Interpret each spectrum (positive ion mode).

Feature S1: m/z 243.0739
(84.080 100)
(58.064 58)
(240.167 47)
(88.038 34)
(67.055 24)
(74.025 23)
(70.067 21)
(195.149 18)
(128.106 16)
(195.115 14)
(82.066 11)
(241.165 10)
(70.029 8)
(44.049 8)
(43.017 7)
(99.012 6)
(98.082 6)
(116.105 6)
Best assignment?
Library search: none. Formula: undetermined. Small ions: 88.038 C3H6NO2+, 84.080 C5H10N+, 82.066 C5H8N+, 70.029 C3H4NO+, 67.055 C5H7+, 58.064 C3H8N+, 44.049 C2H6N+, 43.017 C2H3O+. Often a marker: 84.080 (lysine or pipecolate immonium); isomers are possible. The spectrum may be mixed. RT 8.1 min.

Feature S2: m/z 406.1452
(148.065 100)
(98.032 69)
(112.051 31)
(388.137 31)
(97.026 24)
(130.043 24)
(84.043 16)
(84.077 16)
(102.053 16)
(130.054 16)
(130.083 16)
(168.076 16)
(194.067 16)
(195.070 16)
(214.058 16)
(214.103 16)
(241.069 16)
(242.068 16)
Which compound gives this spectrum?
Tentative composition C15H24N3O10+. The spectrum may be mixed. RT 8.1 min.
Possible structures for C15H23N3O10 [M+H]+ (probability): H-Glu-Glu-Glu-OH, NC(CCC(=O)O)C(=O)NC(CCC(=O)O)C(=O)NC(CCC(=O)O)C(=O)O: 0.32; H-gamma-Glu-gamma-Glu-Glu-OH, NC(CCC(=O)NC(CCC(=O)NC(CCC(=O)O)C(=O)O)C(=O)O)C(=O)O: 0.06; something else: 0.62
Fragment ions: 388.137 C15H22N3O9+; 242.068 C10H12NO6+; 241.069 C11H13O6+; 214.103 C5H16N3O6+; 194.067 C6H12NO6+; 168.076 C7H10N3O2+; 112.051 C4H6N3O+; 84.043 C4H6NO+

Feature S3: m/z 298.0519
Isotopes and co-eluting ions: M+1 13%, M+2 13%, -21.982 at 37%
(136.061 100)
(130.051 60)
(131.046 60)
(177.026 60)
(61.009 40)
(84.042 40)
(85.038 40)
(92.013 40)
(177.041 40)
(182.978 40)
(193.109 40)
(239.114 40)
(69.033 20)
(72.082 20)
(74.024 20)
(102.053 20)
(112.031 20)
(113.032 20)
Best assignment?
[M+H]+ of C8H15N3O5S2; probably Cystinylglycine, NC(CSSCC(N)C(=O)NCC(=O)O)C(=O)O or a near isomer. This scan alone may not settle the call. RT 8.1 min.
Possible structures for C8H15N3O5S2 [M+H]+ (probability): Cystinylglycine, NC(CSSCC(N)C(=O)NCC(=O)O)C(=O)O: 0.84; something else: 0.16
Fragment ions: 182.978 C4H7O4S2+; 177.041 C7H13OS2+; 136.061 C4H10NO4+; 131.046 C4H7N2O3+; 130.051 C5H8NO3+; 74.024 C2H4NO2+; 72.082 C4H10N+; 69.033 C4H5O+; 61.009 C2H5S+

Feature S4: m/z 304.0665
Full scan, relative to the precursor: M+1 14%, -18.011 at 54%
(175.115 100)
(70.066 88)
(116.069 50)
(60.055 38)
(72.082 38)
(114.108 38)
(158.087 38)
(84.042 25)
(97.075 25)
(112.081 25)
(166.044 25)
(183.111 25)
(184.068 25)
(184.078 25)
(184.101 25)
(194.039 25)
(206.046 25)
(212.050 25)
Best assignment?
Composition C11H14NO9+; not identified further. Another ion of the same compound would help confirm this. Some main peaks are unassigned, so the spectrum may be mixed. RT 8.1 min.

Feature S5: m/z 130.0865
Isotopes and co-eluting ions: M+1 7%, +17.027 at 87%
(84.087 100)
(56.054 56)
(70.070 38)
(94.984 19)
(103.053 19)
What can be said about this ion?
Composition C6H12NO2+; not identified further. This scan alone may not settle the call. Some main peaks are unassigned, so the spectrum may be mixed. RT 8.1 min.

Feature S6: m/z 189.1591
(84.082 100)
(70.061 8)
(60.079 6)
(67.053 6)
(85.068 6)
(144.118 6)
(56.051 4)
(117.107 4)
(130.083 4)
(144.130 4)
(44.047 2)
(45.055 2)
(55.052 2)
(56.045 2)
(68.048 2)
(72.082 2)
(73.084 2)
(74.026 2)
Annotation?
Composition C9H21N2O2+; not identified further. Class: Carboxylic acids and derivatives. This scan alone may not settle the call. RT 8.1 min.
Fragment ions: 84.082 C5H10N+; 67.053 C5H7+; 56.051 C3H6N+

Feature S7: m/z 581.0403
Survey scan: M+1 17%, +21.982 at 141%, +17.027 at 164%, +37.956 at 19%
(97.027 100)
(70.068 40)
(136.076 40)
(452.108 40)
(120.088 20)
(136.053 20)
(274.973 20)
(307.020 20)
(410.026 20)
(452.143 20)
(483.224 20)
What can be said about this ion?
[M+H]+ of C15H22N2O18P2; a weak lead is Uridine 5'-diphosphoglucuronic acid, O=C(O)C1OC(OP(=O)(O)OP(=O)(O)OCC2OC(n3ccc(=O)[nH]c3=O)C(O)C2O)C(O)C(O)C1O or something close to it. RT 8.0 min.
Possible structures for C15H22N2O18P2 [M+H]+ (probability): Uridine 5'-diphosphoglucuronic acid, O=C(O)C1OC(OP(=O)(O)OP(=O)(O)OCC2OC(n3ccc(=O)[nH]c3=O)C(O)C2O)C(O)C(O)C1O: 0.56; O=CC(O)C(O)C(O)C(OP(=O)(OCC1OC(n2ccc(=O)[nH]c2=O)C(O)C1O)OP(=O)(O)O)C(=O)O: 0.10; O=C(O)C1OC(O)C(O)C(OP(=O)(OCC2OC(n3ccc(=O)[nH]c3=O)C(O)C2O)OP(=O)(O)O)C1O: 0.03; something else: 0.31
Fragment ions: 410.026 C9H18NO13P2+; 136.076 C8H10NO+; 97.027 C5H5O2+

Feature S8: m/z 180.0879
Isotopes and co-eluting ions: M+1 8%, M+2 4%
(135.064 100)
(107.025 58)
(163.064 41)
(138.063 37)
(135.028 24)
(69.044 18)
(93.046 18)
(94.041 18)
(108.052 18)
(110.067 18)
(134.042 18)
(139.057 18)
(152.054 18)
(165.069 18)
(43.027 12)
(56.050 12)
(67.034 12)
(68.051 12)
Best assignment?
Composition C7H10N5O+; not identified further. This scan alone may not settle the call. Some main peaks are unassigned, so the spectrum may be mixed. RT 8.1 min.

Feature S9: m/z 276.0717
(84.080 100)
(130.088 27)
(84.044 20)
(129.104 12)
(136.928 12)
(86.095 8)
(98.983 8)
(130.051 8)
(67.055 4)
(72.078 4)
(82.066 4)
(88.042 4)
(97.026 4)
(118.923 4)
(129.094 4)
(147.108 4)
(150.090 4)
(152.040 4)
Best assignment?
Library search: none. Tentative formulas, best first: C10H14NO8+ (45% of fragment height); C11H18NO3S2+ (55% of fragment height). Small ions: 130.088 C6H12NO2+, 84.080 C5H10N+. Often a marker: 84.080 (lysine or pipecolate immonium); isomers are possible. The spectrum may be mixed. RT 8.1 min.

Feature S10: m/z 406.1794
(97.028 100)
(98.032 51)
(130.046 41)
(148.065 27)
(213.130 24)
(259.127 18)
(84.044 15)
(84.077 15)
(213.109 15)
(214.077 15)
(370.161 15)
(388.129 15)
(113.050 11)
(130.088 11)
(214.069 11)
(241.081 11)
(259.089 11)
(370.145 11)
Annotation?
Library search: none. Formula: undetermined. Small ions: 130.088 C6H12NO2+, 84.044 C4H6NO+. The spectrum may be mixed. RT 8.0 min.

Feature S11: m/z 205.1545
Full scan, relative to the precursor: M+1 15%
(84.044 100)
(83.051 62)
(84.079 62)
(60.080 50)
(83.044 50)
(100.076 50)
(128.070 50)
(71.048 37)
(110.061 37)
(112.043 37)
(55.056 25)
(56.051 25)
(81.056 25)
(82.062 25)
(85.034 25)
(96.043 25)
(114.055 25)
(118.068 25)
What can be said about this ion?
Tentative composition C9H21N2O3+. The call may need more than this one scan. RT 8.1 min.

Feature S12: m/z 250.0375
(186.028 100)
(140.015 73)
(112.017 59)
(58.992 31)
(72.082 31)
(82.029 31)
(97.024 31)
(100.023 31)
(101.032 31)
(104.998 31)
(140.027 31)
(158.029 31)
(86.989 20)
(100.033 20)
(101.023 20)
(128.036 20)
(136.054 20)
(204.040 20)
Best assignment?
Composition C8H12NO6S+; not identified further. This scan alone may not settle the call. The spectrum may be mixed. RT 8.1 min.

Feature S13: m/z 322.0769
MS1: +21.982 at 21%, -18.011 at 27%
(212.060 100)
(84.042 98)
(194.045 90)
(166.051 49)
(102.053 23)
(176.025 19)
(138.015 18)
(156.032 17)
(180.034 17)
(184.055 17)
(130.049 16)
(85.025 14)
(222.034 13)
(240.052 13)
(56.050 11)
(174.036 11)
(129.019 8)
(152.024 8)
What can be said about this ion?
Tentative composition C11H16NO10+. The call may need more than this one scan. RT 8.1 min.

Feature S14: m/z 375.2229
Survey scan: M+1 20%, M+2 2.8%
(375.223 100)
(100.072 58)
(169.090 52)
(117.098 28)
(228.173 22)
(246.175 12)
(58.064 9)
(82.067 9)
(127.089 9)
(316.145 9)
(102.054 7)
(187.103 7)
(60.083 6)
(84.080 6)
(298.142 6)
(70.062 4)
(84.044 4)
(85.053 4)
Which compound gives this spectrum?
Composition C16H31N4O6+; not identified further. This scan alone may not settle the call. RT 8.1 min.

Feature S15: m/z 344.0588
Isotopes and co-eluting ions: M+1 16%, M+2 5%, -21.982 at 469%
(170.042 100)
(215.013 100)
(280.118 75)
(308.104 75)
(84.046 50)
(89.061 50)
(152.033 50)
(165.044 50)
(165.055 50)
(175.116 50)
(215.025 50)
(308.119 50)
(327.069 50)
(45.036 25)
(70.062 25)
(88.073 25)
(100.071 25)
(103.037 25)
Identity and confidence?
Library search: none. Formula: undetermined. Small ions: 103.037 C4H7O3+, 84.046 C4H6NO+. Often a marker: 84.046 (glutamate or glutamine fragment); isomers are possible. RT 8.1 min.

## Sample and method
Organism or sample type: Homo sapiens
Instrument: ABI Sciex 6600 TripleTOF
Study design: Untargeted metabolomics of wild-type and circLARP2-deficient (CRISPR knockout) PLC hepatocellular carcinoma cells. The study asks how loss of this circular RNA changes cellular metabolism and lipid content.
Genotype: circLARP2 knockout
Strain: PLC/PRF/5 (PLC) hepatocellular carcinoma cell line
Material: Cultured cells
Run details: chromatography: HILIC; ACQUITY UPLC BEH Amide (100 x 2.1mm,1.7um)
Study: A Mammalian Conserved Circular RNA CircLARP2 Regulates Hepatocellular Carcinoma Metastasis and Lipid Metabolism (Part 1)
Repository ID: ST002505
